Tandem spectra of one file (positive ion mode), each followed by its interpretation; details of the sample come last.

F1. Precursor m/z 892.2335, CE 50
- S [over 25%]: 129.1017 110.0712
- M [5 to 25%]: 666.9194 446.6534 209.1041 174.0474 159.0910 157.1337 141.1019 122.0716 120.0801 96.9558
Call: Fragments with one fitting formula: 157.1337 C8H17N2O+, 141.1019 C7H13N2O+, 129.1017 C6H13N2O+, 110.0712 C5H8N3+. Possible markers: 110.0712 (histidine immonium). No formula scored well. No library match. RT = 17.5 min

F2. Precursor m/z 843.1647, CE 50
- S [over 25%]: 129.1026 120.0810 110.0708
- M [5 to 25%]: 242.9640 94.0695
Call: Fragments with one fitting formula: 129.1026 C6H13N2O+, 120.0810 C8H10N+, 110.0708 C5H8N3+. Possible markers: 120.0810 (phenylalanine immonium), 110.0708 (histidine immonium). No formula scored well. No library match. The spectrum may be mixed. RT = 17.5 min

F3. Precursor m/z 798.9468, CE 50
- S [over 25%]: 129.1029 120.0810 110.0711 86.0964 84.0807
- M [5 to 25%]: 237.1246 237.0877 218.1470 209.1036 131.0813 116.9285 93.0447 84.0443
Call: Fragments with one fitting formula: 131.0813 C5H11N2O2+, 120.0810 C8H10N+, 110.0711 C5H8N3+, 93.0447 C5H5N2+, 86.0964 C5H12N+, 84.0807 C5H10N+, 84.0443 C4H6NO+. Possible markers: 120.0810 (phenylalanine immonium), 110.0711 (histidine immonium), 86.0964 (leucine or isoleucine immonium). No formula scored well. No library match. The spectrum may be mixed. RT = 17.5 min

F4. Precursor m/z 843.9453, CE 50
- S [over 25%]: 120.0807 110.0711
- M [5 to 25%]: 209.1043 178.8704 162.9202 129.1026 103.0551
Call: Fragments with one fitting formula: 129.1026 C6H13N2O+, 120.0807 C8H10N+, 110.0711 C5H8N3+. Possible markers: 120.0807 (phenylalanine immonium), 110.0711 (histidine immonium). No formula scored well. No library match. The spectrum may be mixed. RT = 17.5 min

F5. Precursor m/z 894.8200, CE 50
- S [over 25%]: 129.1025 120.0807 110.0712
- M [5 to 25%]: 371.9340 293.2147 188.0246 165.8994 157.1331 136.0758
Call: Fragments with one fitting formula: 157.1331 C8H17N2O+, 136.0758 C8H10NO+, 129.1025 C6H13N2O+, 120.0807 C8H10N+, 110.0712 C5H8N3+. Possible markers: 120.0807 (phenylalanine immonium), 110.0712 (histidine immonium). No formula scored well. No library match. RT = 17.5 min

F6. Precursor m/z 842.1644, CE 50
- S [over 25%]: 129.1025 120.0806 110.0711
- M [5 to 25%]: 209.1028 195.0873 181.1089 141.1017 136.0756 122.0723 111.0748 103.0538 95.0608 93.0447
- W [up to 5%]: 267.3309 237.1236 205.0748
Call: Fragments with one fitting formula: 141.1017 C7H13N2O+, 136.0756 C8H10NO+, 129.1025 C6H13N2O+, 120.0806 C8H10N+, 110.0711 C5H8N3+, 103.0538 C8H7+, 93.0447 C5H5N2+. Possible markers: 120.0806 (phenylalanine immonium), 110.0711 (histidine immonium). No formula scored well. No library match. The spectrum may be mixed. RT = 17.5 min

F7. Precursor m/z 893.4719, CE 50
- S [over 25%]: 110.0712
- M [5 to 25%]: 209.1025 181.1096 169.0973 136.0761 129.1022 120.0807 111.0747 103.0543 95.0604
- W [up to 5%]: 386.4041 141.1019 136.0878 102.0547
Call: Fragments with one fitting formula: 169.0973 C8H13N2O2+, 129.1022 C6H13N2O+, 120.0807 C8H10N+, 110.0712 C5H8N3+, 103.0543 C8H7+, 95.0604 C5H7N2+. Possible markers: 120.0807 (phenylalanine immonium), 110.0712 (histidine immonium). No formula scored well. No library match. The spectrum may be mixed. RT = 17.5 min

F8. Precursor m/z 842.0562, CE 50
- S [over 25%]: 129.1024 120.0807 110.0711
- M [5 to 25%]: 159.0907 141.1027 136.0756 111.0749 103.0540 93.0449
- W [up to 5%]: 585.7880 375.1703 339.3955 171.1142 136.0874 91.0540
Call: Fragments with one fitting formula: 136.0756 C8H10NO+, 129.1024 C6H13N2O+, 120.0807 C8H10N+, 110.0711 C5H8N3+, 103.0540 C8H7+, 93.0449 C5H5N2+. Possible markers: 120.0807 (phenylalanine immonium), 110.0711 (histidine immonium). No formula scored well. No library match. The spectrum may be mixed. RT = 17.5 min

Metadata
Organism: Homo sapiens (uninfected)
Mass spectrometer: Thermo Orbitrap Exploris 240
Time: 12 h
Material: red blood cells
Health: uninfected
Dose: 41 µM
Sample: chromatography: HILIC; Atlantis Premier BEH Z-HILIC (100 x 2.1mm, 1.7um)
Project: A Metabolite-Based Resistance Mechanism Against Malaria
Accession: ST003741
